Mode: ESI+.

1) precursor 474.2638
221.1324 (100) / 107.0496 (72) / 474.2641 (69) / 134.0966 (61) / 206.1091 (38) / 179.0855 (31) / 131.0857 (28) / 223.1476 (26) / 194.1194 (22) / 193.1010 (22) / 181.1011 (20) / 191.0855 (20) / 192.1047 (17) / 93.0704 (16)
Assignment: Ion formula probably C30H36NO4+. CE 27.5.
Peaks:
474.2641 C30H36NO4+ precursor
223.1476 C17H19+
221.1324 C17H17+
206.1091 C16H14+•
193.1010 C15H13+
191.0855 C15H11+
181.1011 C14H13+
179.0855 C14H11+
134.0966 C9H12N+
131.0857 C10H11+
107.0496 C7H7O+
93.0704 C7H9+

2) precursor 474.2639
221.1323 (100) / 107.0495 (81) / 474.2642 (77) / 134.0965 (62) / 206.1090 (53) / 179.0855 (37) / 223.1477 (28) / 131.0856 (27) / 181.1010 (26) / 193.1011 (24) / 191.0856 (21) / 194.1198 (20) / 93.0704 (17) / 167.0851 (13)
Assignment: Ion formula probably C30H36NO4+. CE 27.5.
Peaks:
474.2642 C30H36NO4+ precursor
223.1477 C17H19+
221.1323 C17H17+
206.1090 C16H14+•
193.1011 C15H13+
191.0856 C15H11+
181.1010 C14H13+
179.0855 C14H11+
167.0851 C13H11+
134.0965 C9H12N+
131.0856 C10H11+
107.0495 C7H7O+
93.0704 C7H9+

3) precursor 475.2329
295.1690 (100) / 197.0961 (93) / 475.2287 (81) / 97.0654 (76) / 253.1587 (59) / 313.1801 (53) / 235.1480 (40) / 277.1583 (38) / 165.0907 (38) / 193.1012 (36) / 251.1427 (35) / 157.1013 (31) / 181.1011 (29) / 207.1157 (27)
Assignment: Mass differences fit C6H10O5 to 313.1801, C6H12O6 to 295.1690. Small ions: 157.1013 C12H13+. CE 27.5.

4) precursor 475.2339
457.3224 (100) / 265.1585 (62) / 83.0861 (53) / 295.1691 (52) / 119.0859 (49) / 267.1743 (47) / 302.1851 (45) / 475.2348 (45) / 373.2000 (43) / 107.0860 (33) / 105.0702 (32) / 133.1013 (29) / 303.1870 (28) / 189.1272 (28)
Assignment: Small ions: 133.1013 C10H13+, 119.0859 C9H11+, 107.0860 C8H11+, 105.0702 C8H9+. CE 27.5.

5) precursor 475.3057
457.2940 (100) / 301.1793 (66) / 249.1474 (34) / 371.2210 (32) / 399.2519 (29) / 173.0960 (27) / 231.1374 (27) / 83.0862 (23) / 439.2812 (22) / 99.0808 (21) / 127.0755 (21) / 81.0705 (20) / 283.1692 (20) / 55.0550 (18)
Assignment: [M+H-2H2O]+ of C28H46O8; a weak lead is CC(CC(O)C(C)(O)C1CCC2(O)C3=CC(=O)C4CC(O)C(O)CC4(C)C3CCC12C)C(C)(O)CO or something close to it. CE 27.5.
Possible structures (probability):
CC(CC(O)C(C)(O)C1CCC2(O)C3=CC(=O)C4CC(O)C(O)CC4(C)C3CCC12C)C(C)(O)CO as [M+H-2H2O]+: 15%
Polyporoid b, CC1COC(C(O)C(C)(O)C2CCC3(O)C4=CC(=O)C5CC(O)C(O)CC5(C)C4CCC23C)C1C as [M+H-H2O]+: 5%
none of these: 80%
Peaks:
457.2940 C28H41O5+ (loss of H2O)
371.2210 C23H31O4+
301.1793 C19H25O3+
283.1692 C19H23O2+
231.1374 C15H19O2+
173.0960 C12H13O+
127.0755 C7H11O2+
99.0808 C6H11O+
83.0862 C6H11+
81.0705 C6H9+
55.0550 C4H7+

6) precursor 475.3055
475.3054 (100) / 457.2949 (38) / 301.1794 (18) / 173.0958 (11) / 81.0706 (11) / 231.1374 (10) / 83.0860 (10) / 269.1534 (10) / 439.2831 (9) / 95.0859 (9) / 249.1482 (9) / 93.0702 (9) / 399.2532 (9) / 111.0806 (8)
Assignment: Ion formula probably C28H43O6+. The call may need more than this one scan. CE 27.5.
Peaks:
475.3054 C28H43O6+ precursor
457.2949 C28H41O5+ (loss of H2O)
399.2532 C25H35O4+ (loss of C3H8O2)
301.1794 C19H25O3+
269.1534 C18H21O2+
249.1482 C15H21O3+
231.1374 C15H19O2+
173.0958 C12H13O+
111.0806 C7H11O+
95.0859 C7H11+
93.0702 C7H9+
83.0860 C6H11+
81.0706 C6H9+

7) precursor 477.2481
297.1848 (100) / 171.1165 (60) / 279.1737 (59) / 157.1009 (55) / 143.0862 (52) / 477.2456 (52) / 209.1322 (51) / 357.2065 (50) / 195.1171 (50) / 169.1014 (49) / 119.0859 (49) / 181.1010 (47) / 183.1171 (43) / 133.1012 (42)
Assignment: Mass differences fit C6H12O6 to 297.1848. Small ions: 171.1165 C13H15+, 169.1014 C13H13+, 157.1009 C12H13+, 133.1012 C10H13+, 119.0859 C9H11+. CE 27.5.

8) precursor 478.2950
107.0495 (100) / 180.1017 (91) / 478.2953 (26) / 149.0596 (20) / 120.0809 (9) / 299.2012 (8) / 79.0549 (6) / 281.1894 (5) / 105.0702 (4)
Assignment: Ion formula probably C30H40NO4+. CE 27.5.
Peaks:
478.2953 C30H40NO4+ precursor
299.2012 C20H27O2+
281.1894 C20H25O+
180.1017 C10H14NO2+
149.0596 C9H9O2+
120.0809 C8H10N+
107.0495 C7H7O+
79.0549 C6H7+

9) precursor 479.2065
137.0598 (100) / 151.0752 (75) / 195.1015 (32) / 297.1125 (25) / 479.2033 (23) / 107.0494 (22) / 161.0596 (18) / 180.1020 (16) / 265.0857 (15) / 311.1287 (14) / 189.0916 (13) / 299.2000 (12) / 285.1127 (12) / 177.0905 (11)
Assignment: Ion formula probably C28H31O7+. CE 27.5.
Peaks:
479.2033 C28H31O7+ precursor
311.1287 C19H19O4+
299.2000 C20H27O2+
297.1125 C18H17O4+
285.1127 C17H17O4+
265.0857 C17H13O3+
195.1015 C11H15O3+
189.0916 C12H13O2+
177.0905 C11H13O2+
161.0596 C10H9O2+
151.0752 C9H11O2+
137.0598 C8H9O2+
107.0494 C7H7O+

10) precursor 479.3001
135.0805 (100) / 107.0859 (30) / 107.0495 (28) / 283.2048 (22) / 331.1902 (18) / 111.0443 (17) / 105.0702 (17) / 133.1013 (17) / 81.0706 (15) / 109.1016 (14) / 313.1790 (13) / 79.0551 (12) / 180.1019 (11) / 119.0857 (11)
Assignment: Ion C27H43O7+, likely [M+H]+ of C27H42O7; structure open. CE 27.5.
Possible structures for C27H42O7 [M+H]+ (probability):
COC(=O)C(C)(O)C(O)(CC(C)CCC=C(C)CCC=C(C)CCCc1ccoc1)C(=O)OC: 6%
CCOC1CC2C3=C(C(C)C)CCC3(C)CCC2(C)C(OC2OCC(O)C(O)C2O)C=C1C=O: 4%
none of these: 90%
Peaks:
331.1902 C20H27O4+
135.0805 C9H11O+
133.1013 C10H13+
119.0857 C9H11+
111.0443 C6H7O2+
109.1016 C8H13+
107.0859 C8H11+
107.0495 C7H7O+
105.0702 C8H9+
81.0706 C6H9+
79.0551 C6H7+

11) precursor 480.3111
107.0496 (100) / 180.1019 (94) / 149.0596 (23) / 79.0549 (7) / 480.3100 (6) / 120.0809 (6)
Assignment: Formula candidates: C30H42NO4+ 0.87. Assuming C30H42NO4+: peaks explained: 180.1019 C10H14NO2+, 149.0596 C9H9O2+, 120.0809 C8H10N+, 107.0496 C7H7O+, 79.0549 C6H7+. CE 27.5.

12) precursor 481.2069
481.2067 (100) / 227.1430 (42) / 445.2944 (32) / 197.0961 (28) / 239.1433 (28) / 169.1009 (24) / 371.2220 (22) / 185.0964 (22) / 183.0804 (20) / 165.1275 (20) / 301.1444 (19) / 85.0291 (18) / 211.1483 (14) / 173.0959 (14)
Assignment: Mass differences fit C6H12O6 to 301.1444. Small ions: 173.0959 C12H13O+, 169.1009 C13H13+, 165.1275 C11H17O+. CE 27.5.

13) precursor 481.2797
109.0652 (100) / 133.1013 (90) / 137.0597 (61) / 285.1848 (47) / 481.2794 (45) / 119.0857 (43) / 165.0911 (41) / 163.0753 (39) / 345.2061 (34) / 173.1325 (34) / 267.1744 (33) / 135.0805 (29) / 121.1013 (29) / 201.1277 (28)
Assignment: Formula candidates: C26H41O8+ 0.80. Assuming C26H41O8+: fragment formulas: 345.2061 C21H29O4+, 285.1848 C19H25O2+, 201.1277 C14H17O+, 173.1325 C13H17+, 165.0911 C10H13O2+, 163.0753 C10H11O2+, 137.0597 C8H9O2+, 135.0805 C9H11O+, 133.1013 C10H13+, 121.1013 C9H13+, 119.0857 C9H11+, 109.0652 C7H9O+. CE 27.5.

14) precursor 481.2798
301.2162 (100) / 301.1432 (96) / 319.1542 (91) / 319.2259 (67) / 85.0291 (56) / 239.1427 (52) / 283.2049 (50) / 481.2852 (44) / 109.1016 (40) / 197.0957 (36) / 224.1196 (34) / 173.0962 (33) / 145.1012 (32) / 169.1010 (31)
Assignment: Mass differences fit C6H12O6 to 301.2162. Small ions: 169.1010 C13H13+, 145.1012 C11H13+, 109.1016 C8H13+. CE 27.5.

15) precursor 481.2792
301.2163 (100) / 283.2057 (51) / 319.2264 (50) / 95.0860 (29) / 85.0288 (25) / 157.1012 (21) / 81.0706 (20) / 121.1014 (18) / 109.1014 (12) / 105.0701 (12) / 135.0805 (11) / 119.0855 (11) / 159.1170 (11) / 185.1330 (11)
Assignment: Ion C26H41O8+, likely [M+H]+ of C26H40O8; structure open. CE 27.5.
Peaks:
319.2264 C20H31O3+
301.2163 C20H29O2+
283.2057 C20H27O+
185.1330 C14H17+
159.1170 C12H15+
157.1012 C12H13+
135.0805 C9H11O+
121.1014 C9H13+
119.0855 C9H11+
109.1014 C8H13+
105.0701 C8H9+
95.0860 C7H11+
85.0288 C4H5O2+
81.0706 C6H9+

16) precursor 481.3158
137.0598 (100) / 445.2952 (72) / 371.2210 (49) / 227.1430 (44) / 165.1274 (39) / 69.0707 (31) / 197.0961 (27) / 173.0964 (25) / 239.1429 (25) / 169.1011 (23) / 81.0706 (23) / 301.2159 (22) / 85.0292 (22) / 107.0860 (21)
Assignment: Ion C27H45O7+, likely [M+H]+ of C27H44O7; structure open. CE 27.5.
Peaks:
445.2952 C27H41O5+ (loss of 2 H2O)
301.2159 C20H29O2+
239.1429 C17H19O+
227.1430 C16H19O+
197.0961 C14H13O+
173.0964 C12H13O+
169.1011 C13H13+
165.1274 C11H17O+
137.0598 C8H9O2+
107.0860 C8H11+
85.0292 C4H5O2+
81.0706 C6H9+
69.0707 C5H9+

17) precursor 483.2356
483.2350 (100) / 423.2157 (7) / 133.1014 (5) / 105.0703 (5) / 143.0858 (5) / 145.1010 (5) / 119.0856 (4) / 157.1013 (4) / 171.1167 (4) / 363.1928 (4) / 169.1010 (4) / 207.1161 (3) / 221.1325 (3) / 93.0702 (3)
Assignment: Mass differences fit C2H4O2 to 423.2157. Small ions: 171.1167 C13H15+, 169.1010 C13H13+, 157.1013 C12H13+, 145.1010 C11H13+, 143.0858 C11H11+, 133.1014 C10H13+, 119.0856 C9H11+, 105.0703 C8H9+, 93.0702 C7H9+. Formula candidates: C21H40O10P+ 0.48; C26H36NaO7+ 0.16. CE 27.5.

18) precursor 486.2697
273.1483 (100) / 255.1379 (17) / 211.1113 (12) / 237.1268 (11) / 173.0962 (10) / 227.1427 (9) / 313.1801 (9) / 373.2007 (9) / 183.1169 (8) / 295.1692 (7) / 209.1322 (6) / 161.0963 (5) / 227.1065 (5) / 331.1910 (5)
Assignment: Ion formula probably C24H40NO9+. Some main peaks are unassigned, so the spectrum may be mixed. CE 27.5.

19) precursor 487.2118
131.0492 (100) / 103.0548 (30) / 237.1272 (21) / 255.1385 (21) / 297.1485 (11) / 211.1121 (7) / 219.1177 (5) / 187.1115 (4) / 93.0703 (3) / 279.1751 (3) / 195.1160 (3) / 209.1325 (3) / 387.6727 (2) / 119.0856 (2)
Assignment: Formula candidates: C30H31O6+ 0.87. Assuming C30H31O6+: assigned ions: 297.1485 C19H21O3+, 255.1385 C17H19O2+, 237.1272 C17H17O+, 219.1177 C17H15+, 211.1121 C15H15O+, 131.0492 C9H7O+, 103.0548 C8H7+. CE 27.5.

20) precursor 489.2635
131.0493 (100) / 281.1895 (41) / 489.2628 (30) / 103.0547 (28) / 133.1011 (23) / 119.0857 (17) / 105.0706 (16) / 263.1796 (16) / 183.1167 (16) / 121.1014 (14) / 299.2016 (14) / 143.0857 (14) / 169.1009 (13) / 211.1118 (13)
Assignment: Ion formula probably C31H37O5+. CE 27.5.
Peaks:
489.2628 C31H37O5+ precursor
299.2016 C20H27O2+
281.1895 C20H25O+
263.1796 C20H23+
211.1118 C15H15O+
183.1167 C14H15+
169.1009 C13H13+
143.0857 C11H11+
133.1011 C10H13+
131.0493 C9H7O+
121.1014 C9H13+
119.0857 C9H11+
105.0706 C8H9+
103.0547 C8H7+

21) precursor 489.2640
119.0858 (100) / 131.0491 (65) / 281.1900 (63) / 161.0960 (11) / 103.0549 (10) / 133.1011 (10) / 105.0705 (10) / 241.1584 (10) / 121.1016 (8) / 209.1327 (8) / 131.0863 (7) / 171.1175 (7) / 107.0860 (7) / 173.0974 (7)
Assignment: Ion formula probably C31H37O5+. CE 27.5.
Possible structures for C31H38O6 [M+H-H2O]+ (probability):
C=C1CCC2C(C=C(C)C(=O)C3(OC(C)=O)CC(C)C(OC(=O)C=Cc4ccccc4)C3C1O)C2(C)C: 14%
CC(=O)OC12CC(C)C(OC(=O)C=Cc3ccccc3)C1C=C(CO)CCC1C(C=C(C)C2=O)C1(C)C: 7%
none of these: 79%
Peaks:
281.1900 C20H25O+
241.1584 C17H21O+
209.1327 C16H17+
171.1175 C13H15+
161.0960 C11H13O+
133.1011 C10H13+
131.0863 C10H11+
131.0491 C9H7O+
121.1016 C9H13+
119.0858 C9H11+
107.0860 C8H11+
105.0705 C8H9+
103.0549 C8H7+

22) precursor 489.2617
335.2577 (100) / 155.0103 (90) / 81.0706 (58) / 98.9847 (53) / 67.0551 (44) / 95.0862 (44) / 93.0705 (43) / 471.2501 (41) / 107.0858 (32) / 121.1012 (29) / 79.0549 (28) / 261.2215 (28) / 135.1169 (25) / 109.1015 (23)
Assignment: Ion formula probably C24H42O8P+. CE 27.5.
Peaks:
471.2501 C24H40O7P+ (loss of H2O)
335.2577 C21H35O3+
261.2215 C18H29O+
155.0103 C3H8O5P+
135.1169 C10H15+
121.1012 C9H13+
109.1015 C8H13+
107.0858 C8H11+
98.9847 H4O4P+
95.0862 C7H11+
93.0705 C7H9+
81.0706 C6H9+
79.0549 C6H7+
67.0551 C5H7+

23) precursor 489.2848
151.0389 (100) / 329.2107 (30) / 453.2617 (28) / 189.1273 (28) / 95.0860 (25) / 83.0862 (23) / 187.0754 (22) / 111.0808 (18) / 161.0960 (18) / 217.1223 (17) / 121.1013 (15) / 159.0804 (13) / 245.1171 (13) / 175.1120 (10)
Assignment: Formula candidates: C28H41O7+ 0.77. Assuming C28H41O7+: fragments: 329.2107 C21H29O3+, 245.1171 C15H17O3+, 217.1223 C14H17O2+, 189.1273 C13H17O+, 187.0754 C12H11O2+, 175.1120 C12H15O+, 161.0960 C11H13O+, 159.0804 C11H11O+, 151.0389 C8H7O3+, 121.1013 C9H13+, 111.0808 C7H11O+, 95.0860 C7H11+, 83.0862 C6H11+. CE 27.5.

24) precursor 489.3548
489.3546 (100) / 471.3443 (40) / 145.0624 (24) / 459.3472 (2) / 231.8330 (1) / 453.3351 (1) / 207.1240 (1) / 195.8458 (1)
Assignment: Ion formula probably C28H50NaO5+. CE 27.5.
Peaks:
489.3546 C28H50NaO5+ precursor
471.3443 C28H48NaO4+ (loss of H2O)
145.0624 C8H10NaO+

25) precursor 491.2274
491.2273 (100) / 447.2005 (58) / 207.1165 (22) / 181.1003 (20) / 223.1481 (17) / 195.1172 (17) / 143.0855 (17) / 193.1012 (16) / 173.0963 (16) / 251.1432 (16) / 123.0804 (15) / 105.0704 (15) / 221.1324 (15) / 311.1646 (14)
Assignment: Ion C26H35O9+, likely [M+H]+ of C26H34O9; structure open. CE 27.5.
Possible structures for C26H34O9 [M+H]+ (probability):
adenanthin, C=C1C(=O)C23CC1CC(OC(C)=O)C2C1(C)C(OC(C)=O)CC(O)C(C)(C)C1C(=O)C3OC(C)=O: 20%
C=C1C2CC(OC(C)=O)C3C45COC(O)(C(=O)C4C(C)(C)CCC5OC(C)=O)C3(C2)C1OC(C)=O: 5%
none of these: 75%
Peaks:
491.2273 C26H35O9+ precursor
447.2005 C24H31O8+ (loss of C2H4O)
311.1646 C20H23O3+
251.1432 C18H19O+
223.1481 C17H19+
221.1324 C17H17+
207.1165 C16H15+
195.1172 C15H15+
193.1012 C15H13+
173.0963 C12H13O+
143.0855 C11H11+
123.0804 C8H11O+
105.0704 C8H9+

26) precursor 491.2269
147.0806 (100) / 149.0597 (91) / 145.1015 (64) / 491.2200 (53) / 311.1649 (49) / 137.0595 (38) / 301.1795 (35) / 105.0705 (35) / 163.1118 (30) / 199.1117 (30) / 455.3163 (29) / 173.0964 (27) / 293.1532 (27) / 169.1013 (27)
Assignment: Small ions: 169.1013 C13H13+, 163.1118 C11H15O+, 145.1015 C11H13+. Formula candidates: C26H35O9+ 0.37. CE 27.5.

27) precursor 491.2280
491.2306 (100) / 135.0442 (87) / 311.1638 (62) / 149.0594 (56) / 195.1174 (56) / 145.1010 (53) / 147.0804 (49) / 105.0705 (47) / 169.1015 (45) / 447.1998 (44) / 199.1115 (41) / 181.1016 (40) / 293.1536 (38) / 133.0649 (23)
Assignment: Ion formula probably C26H35O9+. CE 27.5.
Possible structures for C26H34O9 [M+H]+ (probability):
adenanthin, C=C1C(=O)C23CC1CC(OC(C)=O)C2C1(C)C(OC(C)=O)CC(O)C(C)(C)C1C(=O)C3OC(C)=O: 14%
Maoesin F, C=C1C2CCC3C4(CCC(OC(C)=O)C(C)(COC(C)=O)C4C=O)COC(=O)C3(C2)C1OC(C)=O: 7%
none of these: 79%
Peaks:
491.2306 C26H35O9+ precursor
311.1638 C20H23O3+
293.1536 C20H21O2+
199.1115 C14H15O+
195.1174 C15H15+
181.1016 C14H13+
169.1015 C13H13+
149.0594 C9H9O2+
147.0804 C10H11O+
145.1010 C11H13+
135.0442 C8H7O2+
133.0649 C9H9O+
105.0705 C8H9+

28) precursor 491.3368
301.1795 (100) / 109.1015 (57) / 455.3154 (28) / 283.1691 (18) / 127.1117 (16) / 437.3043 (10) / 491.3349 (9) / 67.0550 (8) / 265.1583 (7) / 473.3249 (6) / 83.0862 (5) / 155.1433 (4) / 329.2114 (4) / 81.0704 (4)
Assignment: [M+H-H2O]+ of C29H48O7; a weak lead is Rapisterone C, CCC(CC(O)C(C)(O)C1CCC2(O)C3=CC(=O)C4CC(O)C(O)CC4(C)C3CCC12C)C(C)(C)O or something close to it. CE 27.5.
Possible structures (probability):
Rapisterone C, CCC(CC(O)C(C)(O)C1CCC2(O)C3=CC(=O)C4CC(O)C(O)CC4(C)C3CCC12C)C(C)(C)O as [M+H-H2O]+: 13%
C=C(CO)C(CC)CC(O)C(C)C1CCC2(O)C3=CC(=O)C4CC(O)C(O)CC4(C)C3CCC12C as [M+H]+: 3%
none of these: 84%
Peaks:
491.3349 C29H47O6+ precursor
455.3154 C29H43O4+ (loss of 2 H2O)
437.3043 C29H41O3+ (loss of 3 H2O)
329.2114 C21H29O3+
301.1795 C19H25O3+
265.1583 C19H21O+
155.1433 C10H19O+
127.1117 C8H15O+
109.1015 C8H13+
83.0862 C6H11+
67.0550 C5H7+

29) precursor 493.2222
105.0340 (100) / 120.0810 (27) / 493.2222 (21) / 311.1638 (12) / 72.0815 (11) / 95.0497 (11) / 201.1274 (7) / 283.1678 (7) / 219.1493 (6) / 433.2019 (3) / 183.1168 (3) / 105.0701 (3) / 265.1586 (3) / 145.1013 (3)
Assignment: Small ions: 120.0810 C8H10N+, 95.0497 C6H7O+. Possible markers: 120.0810 (phenylalanine immonium). CE 27.5.

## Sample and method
Organism listed for the study: Taxus wallichiana var. chinensis
Mass spectrometer: Q Exactive
Dataset: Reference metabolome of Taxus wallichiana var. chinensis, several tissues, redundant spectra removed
